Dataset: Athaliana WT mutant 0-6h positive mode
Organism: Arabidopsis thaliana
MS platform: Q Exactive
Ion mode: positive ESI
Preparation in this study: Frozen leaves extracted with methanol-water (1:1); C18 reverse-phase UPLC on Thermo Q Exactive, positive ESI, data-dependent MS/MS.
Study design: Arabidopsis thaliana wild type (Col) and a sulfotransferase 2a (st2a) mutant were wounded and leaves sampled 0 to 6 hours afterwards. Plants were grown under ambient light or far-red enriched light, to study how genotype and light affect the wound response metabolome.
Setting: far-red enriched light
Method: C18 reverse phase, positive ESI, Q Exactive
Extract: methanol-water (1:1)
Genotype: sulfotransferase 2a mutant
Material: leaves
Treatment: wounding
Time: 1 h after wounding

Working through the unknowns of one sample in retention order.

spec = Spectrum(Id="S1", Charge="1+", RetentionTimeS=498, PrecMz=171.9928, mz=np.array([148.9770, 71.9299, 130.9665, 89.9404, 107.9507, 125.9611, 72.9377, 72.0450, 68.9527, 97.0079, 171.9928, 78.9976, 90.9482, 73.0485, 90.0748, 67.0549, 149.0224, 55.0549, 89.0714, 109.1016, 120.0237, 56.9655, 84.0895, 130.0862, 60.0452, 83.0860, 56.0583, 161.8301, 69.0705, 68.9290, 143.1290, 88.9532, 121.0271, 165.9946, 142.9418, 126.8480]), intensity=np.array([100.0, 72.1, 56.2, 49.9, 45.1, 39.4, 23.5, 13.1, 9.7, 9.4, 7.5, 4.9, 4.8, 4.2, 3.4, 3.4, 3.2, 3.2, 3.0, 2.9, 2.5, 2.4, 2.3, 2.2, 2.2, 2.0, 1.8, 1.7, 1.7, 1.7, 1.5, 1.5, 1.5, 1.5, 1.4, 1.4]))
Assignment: Likely inorganic or metal-containing ion.

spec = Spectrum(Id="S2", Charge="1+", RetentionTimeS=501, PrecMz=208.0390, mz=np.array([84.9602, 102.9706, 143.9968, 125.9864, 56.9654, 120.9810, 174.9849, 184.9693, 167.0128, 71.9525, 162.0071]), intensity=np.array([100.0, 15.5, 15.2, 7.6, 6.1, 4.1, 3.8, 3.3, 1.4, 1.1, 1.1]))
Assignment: Likely inorganic or metal-containing ion.

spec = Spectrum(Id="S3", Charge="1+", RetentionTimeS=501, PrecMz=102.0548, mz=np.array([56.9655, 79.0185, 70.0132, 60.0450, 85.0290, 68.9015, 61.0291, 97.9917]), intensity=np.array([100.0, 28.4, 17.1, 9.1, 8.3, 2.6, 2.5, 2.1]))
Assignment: Main product ions: 85.0290 C4H5O2+, 60.0450 C2H6NO+. Ion formula probably C4H8NO2+. Some main peaks are unassigned, so the spectrum may be mixed.

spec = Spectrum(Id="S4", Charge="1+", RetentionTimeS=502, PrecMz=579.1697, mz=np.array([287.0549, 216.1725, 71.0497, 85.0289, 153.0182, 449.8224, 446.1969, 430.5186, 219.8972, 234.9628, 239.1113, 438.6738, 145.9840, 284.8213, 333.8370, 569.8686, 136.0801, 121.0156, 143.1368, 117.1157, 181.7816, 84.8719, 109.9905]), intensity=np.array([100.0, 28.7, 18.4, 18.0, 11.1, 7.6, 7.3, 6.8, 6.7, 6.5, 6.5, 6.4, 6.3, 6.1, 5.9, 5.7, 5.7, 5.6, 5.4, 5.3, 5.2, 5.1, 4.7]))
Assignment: Assigned ions: 287.0549 C15H11O6+, 85.0289 C4H5O2+, 71.0497 C4H7O+. [M+H]+ of C27H30O14; probably Kaempferitrin, CC1OC(Oc2cc(O)c3c(=O)c(OC4OC(C)C(O)C(O)C4O)c(-c4ccc(O)cc4)oc3c2)C(O)C(O)C1O or a near isomer. Class: Flavonoids.
Possible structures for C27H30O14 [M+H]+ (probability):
- Kaempferitrin, CC1OC(Oc2cc(O)c3c(=O)c(OC4OC(C)C(O)C(O)C4O)c(-c4ccc(O)cc4)oc3c2)C(O)C(O)C1O (0.19)
- CC1OC(OC2C(O)C(C)OC(Oc3c(-c4ccc(O)cc4)oc4cc(O)cc(O)c4c3=O)C2O)C(O)C(O)C1O (0.09)
- CC1OC(OC2C(O)C(C)OC(Oc3cc(O)c4c(=O)cc(-c5ccc(O)c(O)c5)oc4c3)C2O)C(O)C(O)C1O (0.07)
- CC1OC(OC2C(Oc3c(-c4ccc(O)cc4)oc4cc(O)cc(O)c4c3=O)OC(C)C(O)C2O)C(O)C(O)C1O (0.07)
- CC1OC(OC2C(C)OC(Oc3c(-c4ccc(O)cc4)oc4cc(O)cc(O)c4c3=O)C(O)C2O)C(O)C(O)C1O (0.04)
- something else (0.54)

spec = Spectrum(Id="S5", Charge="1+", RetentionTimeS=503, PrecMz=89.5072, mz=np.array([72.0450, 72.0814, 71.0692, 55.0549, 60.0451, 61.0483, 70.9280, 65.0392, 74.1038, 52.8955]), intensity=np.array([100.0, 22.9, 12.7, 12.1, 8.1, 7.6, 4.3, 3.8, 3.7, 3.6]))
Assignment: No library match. No confident formula.

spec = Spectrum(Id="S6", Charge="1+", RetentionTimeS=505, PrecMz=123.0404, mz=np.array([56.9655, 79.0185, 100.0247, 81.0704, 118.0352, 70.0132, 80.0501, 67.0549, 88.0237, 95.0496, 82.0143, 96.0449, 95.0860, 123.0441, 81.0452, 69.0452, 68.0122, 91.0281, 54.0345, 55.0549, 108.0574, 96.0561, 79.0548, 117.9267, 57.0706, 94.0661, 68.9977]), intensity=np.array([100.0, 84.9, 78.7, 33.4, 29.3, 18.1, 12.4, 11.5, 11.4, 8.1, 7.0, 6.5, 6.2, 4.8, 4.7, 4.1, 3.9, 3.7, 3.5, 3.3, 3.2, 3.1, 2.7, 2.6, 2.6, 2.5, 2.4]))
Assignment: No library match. No confident formula. Low-mass fragments fit 67.0549 C5H7+.

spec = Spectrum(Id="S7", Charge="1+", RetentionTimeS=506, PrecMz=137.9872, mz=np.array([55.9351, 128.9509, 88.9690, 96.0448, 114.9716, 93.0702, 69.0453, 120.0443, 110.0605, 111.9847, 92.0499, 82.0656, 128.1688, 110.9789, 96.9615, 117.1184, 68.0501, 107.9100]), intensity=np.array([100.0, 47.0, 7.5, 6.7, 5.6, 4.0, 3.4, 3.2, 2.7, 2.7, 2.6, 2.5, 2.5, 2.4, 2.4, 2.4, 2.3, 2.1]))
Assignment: Likely inorganic or metal-containing ion.

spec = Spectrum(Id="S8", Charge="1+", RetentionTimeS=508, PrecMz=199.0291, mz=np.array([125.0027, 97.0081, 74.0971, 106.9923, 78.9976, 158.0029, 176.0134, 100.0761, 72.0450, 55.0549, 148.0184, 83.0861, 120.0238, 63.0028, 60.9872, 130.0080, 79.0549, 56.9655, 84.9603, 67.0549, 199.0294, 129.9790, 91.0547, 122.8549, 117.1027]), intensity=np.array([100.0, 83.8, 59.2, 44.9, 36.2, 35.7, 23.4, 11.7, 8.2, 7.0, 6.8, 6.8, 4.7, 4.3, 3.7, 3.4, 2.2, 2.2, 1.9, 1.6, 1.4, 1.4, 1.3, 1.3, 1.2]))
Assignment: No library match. No confident formula. Low-mass fragments fit 72.0450 C3H6NO+, 55.0549 C4H7+.
